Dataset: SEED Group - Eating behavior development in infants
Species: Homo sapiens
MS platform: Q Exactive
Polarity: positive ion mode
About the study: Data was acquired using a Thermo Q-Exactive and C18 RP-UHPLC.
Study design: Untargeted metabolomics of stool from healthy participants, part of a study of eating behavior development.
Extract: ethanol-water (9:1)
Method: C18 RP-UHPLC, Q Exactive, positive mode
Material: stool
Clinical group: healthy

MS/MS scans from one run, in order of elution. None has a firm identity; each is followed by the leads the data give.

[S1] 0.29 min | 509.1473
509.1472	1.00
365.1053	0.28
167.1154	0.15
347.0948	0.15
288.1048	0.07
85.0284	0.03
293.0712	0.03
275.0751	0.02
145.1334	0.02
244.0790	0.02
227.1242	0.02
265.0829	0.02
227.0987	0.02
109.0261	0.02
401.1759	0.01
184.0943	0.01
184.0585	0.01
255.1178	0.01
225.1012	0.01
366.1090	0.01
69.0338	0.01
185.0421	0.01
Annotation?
Losses from the precursor: C6H10O5 to 347.0948. C18H30NaO15+; most likely C18H30O15 as [M+Na]+. No structure assigned.

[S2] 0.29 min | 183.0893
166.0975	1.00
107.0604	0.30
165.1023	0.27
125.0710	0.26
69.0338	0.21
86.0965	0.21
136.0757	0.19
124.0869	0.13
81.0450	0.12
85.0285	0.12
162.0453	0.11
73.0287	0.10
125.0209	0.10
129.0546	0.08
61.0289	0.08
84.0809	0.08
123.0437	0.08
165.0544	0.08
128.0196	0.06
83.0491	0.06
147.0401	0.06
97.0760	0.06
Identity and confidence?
Small ions: 125.0710 C6H9N2O+, 107.0604 C6H7N2+, 86.0965 C5H12N+, 81.0450 C4H5N2+, 61.0289 C2H5O2+.

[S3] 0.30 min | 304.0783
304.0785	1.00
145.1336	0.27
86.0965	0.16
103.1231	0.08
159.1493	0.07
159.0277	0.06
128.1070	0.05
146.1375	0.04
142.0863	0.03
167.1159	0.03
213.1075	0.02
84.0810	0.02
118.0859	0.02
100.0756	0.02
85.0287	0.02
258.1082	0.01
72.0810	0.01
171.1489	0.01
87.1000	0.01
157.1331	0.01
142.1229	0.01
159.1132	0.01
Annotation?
Small ions: 118.0859 C5H12NO2+, 103.1231 C5H15N2+, 86.0965 C5H12N+, 85.0287 C4H5O2+, 84.0810 C5H10N+. Ranked ion formulas (unconfirmed): C11H18N3O3S2+, score 0.10.
